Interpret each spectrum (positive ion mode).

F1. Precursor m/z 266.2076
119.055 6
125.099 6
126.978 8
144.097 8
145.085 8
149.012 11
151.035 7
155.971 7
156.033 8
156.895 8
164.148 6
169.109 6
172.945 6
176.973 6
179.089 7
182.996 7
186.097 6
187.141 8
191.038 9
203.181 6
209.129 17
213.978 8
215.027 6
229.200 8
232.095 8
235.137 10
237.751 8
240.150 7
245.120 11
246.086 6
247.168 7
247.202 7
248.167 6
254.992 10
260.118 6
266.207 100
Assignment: Best ion formula, uncertain: C14H29NNaO2+. Another ion of the same compound would help confirm this. RT = 8.1 min

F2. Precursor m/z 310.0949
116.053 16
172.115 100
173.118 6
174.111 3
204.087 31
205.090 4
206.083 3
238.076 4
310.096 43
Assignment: Formula candidates: C11H20NO7S+ (score 0.29, explains 84%); C15H20NO2S2+ (score 0.26, explains 74%). RT = 8.9 min

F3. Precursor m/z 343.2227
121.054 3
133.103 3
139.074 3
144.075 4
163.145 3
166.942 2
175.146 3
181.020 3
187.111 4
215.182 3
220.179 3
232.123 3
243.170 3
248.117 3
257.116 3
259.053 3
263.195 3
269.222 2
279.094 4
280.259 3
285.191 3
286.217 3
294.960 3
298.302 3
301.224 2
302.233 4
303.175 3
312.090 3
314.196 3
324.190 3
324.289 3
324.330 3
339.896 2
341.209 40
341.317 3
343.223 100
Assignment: Best ion formula, uncertain: C20H32NaO3+. A better scan would help confirm this. RT = 9.1 min

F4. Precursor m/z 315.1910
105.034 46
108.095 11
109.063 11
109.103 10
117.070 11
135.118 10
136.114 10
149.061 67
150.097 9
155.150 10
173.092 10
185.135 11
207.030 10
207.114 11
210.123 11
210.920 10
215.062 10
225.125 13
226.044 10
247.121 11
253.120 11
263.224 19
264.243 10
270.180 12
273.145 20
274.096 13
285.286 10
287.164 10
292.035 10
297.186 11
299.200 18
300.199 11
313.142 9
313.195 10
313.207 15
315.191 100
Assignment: Fragments with one fitting formula: 135.118 C10H15+, 109.103 C8H13+. RT = 8.5 min

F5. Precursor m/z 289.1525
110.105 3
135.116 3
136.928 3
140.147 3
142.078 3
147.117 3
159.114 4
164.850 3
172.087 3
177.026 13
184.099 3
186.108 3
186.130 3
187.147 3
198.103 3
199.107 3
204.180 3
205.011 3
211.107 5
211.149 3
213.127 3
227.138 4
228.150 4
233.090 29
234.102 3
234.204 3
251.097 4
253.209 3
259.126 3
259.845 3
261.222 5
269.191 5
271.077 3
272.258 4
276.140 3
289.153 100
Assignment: Best ion formula, uncertain: C12H27NaO4P+. A better scan would help confirm this. RT = 8.9 min

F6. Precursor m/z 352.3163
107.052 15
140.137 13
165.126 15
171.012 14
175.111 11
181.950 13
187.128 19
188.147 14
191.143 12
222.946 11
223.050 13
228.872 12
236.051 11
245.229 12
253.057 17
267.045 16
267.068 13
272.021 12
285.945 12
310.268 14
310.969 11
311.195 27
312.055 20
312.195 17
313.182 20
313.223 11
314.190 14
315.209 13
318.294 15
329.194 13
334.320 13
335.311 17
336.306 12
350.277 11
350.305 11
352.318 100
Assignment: Best ion formula, uncertain: C20H43NNaO2+. Another ion of the same compound would help confirm this. Much of the strong signal is not assigned to this ion. RT = 9.1 min

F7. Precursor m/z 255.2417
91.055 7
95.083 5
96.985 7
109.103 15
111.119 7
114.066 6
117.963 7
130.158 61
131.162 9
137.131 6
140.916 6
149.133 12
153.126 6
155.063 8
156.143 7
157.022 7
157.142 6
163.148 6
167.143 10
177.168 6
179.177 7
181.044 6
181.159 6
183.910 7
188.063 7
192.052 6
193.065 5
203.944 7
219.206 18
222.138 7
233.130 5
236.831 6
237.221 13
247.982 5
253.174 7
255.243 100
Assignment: Fragments with one fitting formula: 130.158 C8H20N+, 109.103 C8H13+. RT = 9.1 min

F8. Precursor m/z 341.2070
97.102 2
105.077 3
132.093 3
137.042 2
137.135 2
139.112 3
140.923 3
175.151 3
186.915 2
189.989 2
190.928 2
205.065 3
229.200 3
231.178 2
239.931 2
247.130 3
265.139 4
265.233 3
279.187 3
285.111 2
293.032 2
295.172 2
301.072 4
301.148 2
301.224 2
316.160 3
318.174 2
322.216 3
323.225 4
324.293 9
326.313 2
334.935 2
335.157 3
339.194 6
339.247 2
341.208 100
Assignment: Best ion formula, uncertain: C20H30NaO3+. Another ion of the same compound would help confirm this. RT = 9.2 min

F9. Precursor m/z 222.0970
116.053 29 C5H10NS+ loss of C4H10OS
128.141 3
129.960 2
130.068 4
131.084 2
138.997 2
145.032 2
157.049 2
166.036 2
172.115 100 C9H18NS+ loss of H2OS
172.966 2
173.116 7
189.107 4
192.107 3
199.101 2
204.087 14 C9H18NS2+ loss of H2O
207.114 3
222.097 55 C9H20NOS2+ (precursor)
Assignment: Best ion formula, uncertain: C9H20NOS2+. A better scan would help confirm this. Estimated probability 0.67. RT = 8.9 min.
Possible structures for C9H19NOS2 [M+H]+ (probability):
- hydroxy N,N-dibutylcarbamodithioate, CCCCN(CCCC)C(=S)SO 0.34
- none of these 0.66

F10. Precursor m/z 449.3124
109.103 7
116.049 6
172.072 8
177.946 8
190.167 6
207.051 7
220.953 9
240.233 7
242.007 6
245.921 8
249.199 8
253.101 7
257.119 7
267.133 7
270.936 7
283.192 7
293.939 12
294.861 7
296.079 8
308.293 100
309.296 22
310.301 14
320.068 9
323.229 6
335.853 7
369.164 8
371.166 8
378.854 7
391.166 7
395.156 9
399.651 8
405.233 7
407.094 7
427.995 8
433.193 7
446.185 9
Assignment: Mass differences fit C2H8NO4P to 308.293. Fragments with one fitting formula: 109.103 C8H13+. RT = 8.8 min

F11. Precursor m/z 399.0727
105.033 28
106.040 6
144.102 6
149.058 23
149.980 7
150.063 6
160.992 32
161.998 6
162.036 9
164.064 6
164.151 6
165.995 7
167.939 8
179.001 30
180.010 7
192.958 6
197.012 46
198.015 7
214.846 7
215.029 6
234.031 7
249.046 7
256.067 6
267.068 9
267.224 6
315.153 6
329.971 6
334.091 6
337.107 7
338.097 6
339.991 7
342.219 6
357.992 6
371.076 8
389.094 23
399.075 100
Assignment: Mass differences fit CO to 371.076. Formula candidates: C12H19N2O11S+ (score 0.09, explains 75%). RT = 8.4 min

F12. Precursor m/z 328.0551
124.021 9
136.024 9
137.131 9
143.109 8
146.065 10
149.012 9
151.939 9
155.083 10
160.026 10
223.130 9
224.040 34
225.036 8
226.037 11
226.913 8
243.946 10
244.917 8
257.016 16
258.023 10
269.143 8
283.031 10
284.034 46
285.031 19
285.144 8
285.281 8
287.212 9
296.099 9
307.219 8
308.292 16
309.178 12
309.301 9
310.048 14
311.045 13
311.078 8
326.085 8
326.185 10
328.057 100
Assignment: Mass differences fit CH3NO to 283.031. RT = 8.8 min

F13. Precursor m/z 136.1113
120.079 16 C8H10N+ loss of CH4
121.087 15
136.112 100 C9H14N+ (precursor)
Assignment: Composition C9H14N+; not identified further. A better scan would help confirm this. Estimated probability 0.93. RT = 8.7 min

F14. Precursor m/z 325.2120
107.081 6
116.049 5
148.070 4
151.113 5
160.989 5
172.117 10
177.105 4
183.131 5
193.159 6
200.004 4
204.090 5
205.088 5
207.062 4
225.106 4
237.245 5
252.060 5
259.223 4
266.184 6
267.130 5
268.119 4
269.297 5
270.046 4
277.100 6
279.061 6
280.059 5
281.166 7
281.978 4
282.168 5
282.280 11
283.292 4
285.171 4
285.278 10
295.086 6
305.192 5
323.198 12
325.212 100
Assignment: Best ion formula, uncertain: C20H30NaO2+. Another ion of the same compound would help confirm this. RT = 9.2 min

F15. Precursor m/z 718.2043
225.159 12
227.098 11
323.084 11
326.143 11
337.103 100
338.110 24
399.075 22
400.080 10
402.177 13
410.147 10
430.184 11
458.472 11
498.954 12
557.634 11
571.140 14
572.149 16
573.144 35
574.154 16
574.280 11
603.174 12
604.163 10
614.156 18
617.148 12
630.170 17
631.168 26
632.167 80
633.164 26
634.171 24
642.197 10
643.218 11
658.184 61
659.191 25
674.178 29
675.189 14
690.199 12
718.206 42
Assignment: Mass differences fit HNCO to 675.189, C2H4O2 to 658.184. Formula candidates: C33H36NO17+ (score 0.21, explains 97%). RT = 8.4 min

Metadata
Species: Actinomyces meyeri
MS platform: maXis
Sample: material: biofilm extract
Data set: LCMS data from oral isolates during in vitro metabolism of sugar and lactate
